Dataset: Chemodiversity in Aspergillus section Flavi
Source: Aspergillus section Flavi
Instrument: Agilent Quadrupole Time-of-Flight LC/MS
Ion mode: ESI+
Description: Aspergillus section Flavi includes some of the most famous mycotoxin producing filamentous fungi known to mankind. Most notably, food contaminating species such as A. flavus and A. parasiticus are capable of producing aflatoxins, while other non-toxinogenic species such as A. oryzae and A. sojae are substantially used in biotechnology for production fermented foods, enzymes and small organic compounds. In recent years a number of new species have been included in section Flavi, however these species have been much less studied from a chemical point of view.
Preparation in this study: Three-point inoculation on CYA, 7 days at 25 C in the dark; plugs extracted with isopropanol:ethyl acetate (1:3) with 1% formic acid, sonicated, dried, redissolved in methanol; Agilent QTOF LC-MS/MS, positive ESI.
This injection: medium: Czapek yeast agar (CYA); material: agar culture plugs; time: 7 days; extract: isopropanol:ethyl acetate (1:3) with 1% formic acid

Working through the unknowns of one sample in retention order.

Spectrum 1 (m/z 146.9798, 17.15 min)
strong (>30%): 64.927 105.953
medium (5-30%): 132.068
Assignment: Likely inorganic or metal-containing ion. Estimated probability 0.80.

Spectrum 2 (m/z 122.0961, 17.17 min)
strong (>30%): 122.096 [C8H12N+ (precursor)]
medium (5-30%): 79.054 [C6H7+ (loss of C2H5N)] 81.068
Assignment: The ion is C8H12N+. Class: Pyridines and derivatives. A better scan would help confirm this. Estimated probability 0.92.

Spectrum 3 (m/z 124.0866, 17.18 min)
strong (>30%): 42.032 124.086 [C6H10N3+ (precursor)] 66.034 [C4H4N+ (loss of C2H6N2)] 59.060 [C2H7N2+ (loss of C4H3N)] 83.060 [C4H7N2+ (loss of C2H3N)]
medium (5-30%): 56.049 [C3H6N+ (loss of C3H4N2)] 81.917 107.061 [C6H7N2+ (loss of NH3)]
Assignment: The ion is C6H10N3+. Estimated probability 1.00.

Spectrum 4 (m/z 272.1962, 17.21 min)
strong (>30%): 88.075 [C4H10NO+] 185.130
medium (5-30%): 44.049 [C2H6N+] 114.089 84.081 [C5H10N+]
weak (<5%): 128.155
Assignment: C13H26N3O3+; most likely C13H25N3O3 as [M+H]+. No structure assigned. A better scan would help confirm this. Estimated probability 0.73.

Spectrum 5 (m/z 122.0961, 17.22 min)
strong (>30%): 41.037 77.039 [C6H5+ (loss of C2H7N)] 107.072 [C7H9N+•] 53.037 92.049 [C6H6N+ (loss of C2H6)] 79.042 [C5H5N+•]
medium (5-30%): 51.022 106.066 [C7H8N+ (loss of CH4)] 106.979 79.060
weak (<5%): 77.069
Assignment: The ion is C8H12N+. Estimated probability 1.00.

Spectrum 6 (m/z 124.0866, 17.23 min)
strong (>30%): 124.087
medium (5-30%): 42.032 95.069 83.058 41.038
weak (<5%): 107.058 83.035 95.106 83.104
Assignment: The ion is C6H10N3+. A better scan would help confirm this.

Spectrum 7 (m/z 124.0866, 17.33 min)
strong (>30%): 124.087 [C6H10N3+ (precursor)] 83.059 [C4H7N2+ (loss of C2H3N)] 42.034 [C2H4N+ (loss of C4H6N2)]
medium (5-30%): 107.060 [C6H7N2+ (loss of NH3)]
weak (<5%): 42.057 107.090
Assignment: The ion is C6H10N3+. A better scan would help confirm this. Estimated probability 0.98.

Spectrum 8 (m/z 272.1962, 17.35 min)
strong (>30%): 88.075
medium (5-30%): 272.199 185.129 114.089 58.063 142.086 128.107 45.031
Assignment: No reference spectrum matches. Formula candidates: C13H26N3O3+ 0.59. Top candidate: [M+H]+ of C13H25N3O3. If C13H26N3O3+: assigned ions: 185.129 C9H17N2O2+, 142.086 C7H12NO2+, 128.107 C7H14NO+, 88.075 C4H10NO+.

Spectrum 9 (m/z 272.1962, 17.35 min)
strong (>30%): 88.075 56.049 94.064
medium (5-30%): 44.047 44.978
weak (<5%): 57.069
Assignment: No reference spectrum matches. No formula scored well. By mass alone: 88.075 C4H10NO+, 56.049 C3H6N+.

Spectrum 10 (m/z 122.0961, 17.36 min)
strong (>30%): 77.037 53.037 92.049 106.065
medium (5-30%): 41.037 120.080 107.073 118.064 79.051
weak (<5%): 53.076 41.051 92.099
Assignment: The ion is C8H12N+. A better scan would help confirm this.

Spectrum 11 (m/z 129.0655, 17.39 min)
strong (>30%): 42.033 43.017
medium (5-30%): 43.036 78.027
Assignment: The ion is C5H9N2O2+. A better scan would help confirm this.

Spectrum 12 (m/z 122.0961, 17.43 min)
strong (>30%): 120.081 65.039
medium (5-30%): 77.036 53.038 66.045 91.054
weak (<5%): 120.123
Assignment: The ion is C8H12N+.

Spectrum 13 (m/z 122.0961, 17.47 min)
strong (>30%): 122.096 [C8H12N+ (precursor)]
medium (5-30%): 79.053 [C6H7+ (loss of C2H5N)] 82.065 [C5H8N+ (loss of C3H4)] 80.057 106.066 [C7H8N+ (loss of CH4)] 81.069
weak (<5%): 107.072
Assignment: Ion formula probably C8H12N+. Estimated probability 0.73.

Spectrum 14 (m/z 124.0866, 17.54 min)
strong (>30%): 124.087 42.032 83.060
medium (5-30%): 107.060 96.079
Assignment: The ion is C6H10N3+. A better scan would help confirm this.

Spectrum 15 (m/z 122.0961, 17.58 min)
strong (>30%): 122.096 [C8H12N+ (precursor)]
medium (5-30%): 53.039 [C4H5+ (loss of C4H7N)] 79.053 [C6H7+ (loss of C2H5N)] 41.037
weak (<5%): 53.067
Assignment: The ion is C8H12N+. A better scan would help confirm this. Estimated probability 0.96.

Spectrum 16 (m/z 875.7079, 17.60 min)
strong (>30%): 875.707 [C55H96NaO6+ (precursor)]
medium (5-30%): 573.483 [C35H66NaO4+] 595.470 621.483 [C39H66NaO4+]
weak (<5%): 597.482 [C37H66NaO4+] 808.602 823.776 263.233 [C16H32NaO+] 576.089 622.835 717.566 264.237 193.154 577.900 575.510 599.507 591.957 574.475 808.658 872.048 620.363
Assignment: C55H96NaO6+; most likely C55H96O6 as [M+Na]+. No structure assigned. Estimated probability 0.74.

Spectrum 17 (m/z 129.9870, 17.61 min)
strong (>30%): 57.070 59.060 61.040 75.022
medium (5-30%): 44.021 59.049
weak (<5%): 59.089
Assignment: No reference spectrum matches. No formula scored well.

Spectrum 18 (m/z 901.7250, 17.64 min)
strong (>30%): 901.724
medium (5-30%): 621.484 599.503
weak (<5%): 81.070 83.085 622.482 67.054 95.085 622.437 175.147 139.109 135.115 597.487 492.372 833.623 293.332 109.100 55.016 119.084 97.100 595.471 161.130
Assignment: Ion formula probably C59H97O6+.

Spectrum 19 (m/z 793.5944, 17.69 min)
strong (>30%): 793.598 [C48H82NaO7+ (precursor)]
medium (5-30%): 513.356 621.487 109.100 [C8H13+] 195.099 [C9H16NaO3+] 599.502 81.071 95.084
weak (<5%): 59.049 [C3H7O+] 491.369 [C28H52NaO5+] 514.359 457.326 600.507 622.495 309.005 62.058 513.490 [C32H65O4+] 596.213 792.011 763.393 492.366 513.952
Assignment: C48H82NaO7+; most likely C48H82O7 as [M+Na]+. No structure assigned. Estimated probability 0.75.

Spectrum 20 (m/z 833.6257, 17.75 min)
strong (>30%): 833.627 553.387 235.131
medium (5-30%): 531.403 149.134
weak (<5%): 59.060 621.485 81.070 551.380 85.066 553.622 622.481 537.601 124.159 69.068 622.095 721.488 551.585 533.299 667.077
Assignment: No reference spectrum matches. No formula scored well. By mass alone: 81.070 C6H9+, 59.060 C2H7N2+.

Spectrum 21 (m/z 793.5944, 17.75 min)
strong (>30%): 793.594 [C48H82NaO7+ (precursor)] 513.357 [C32H49O5+]
medium (5-30%): 201.162 307.144 212.117 [C13H17NaO+•] 64.977 491.361 254.018
weak (<5%): 621.486 599.498 [C37H68NaO4+] 673.913 563.341 789.438 789.292 81.069 [C6H9+] 512.097 514.358 625.207
Assignment: C48H82NaO7+; most likely C48H82O7 as [M+Na]+. No structure assigned. A better scan would help confirm this. Estimated probability 0.73.

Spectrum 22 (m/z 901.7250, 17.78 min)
strong (>30%): 901.723 [C57H98NaO6+ (precursor)]
medium (5-30%): 621.482 [C39H66NaO4+] 107.084 617.731
weak (<5%): 731.546 619.476 896.616 107.104
Assignment: Ion formula probably C57H98NaO6+.
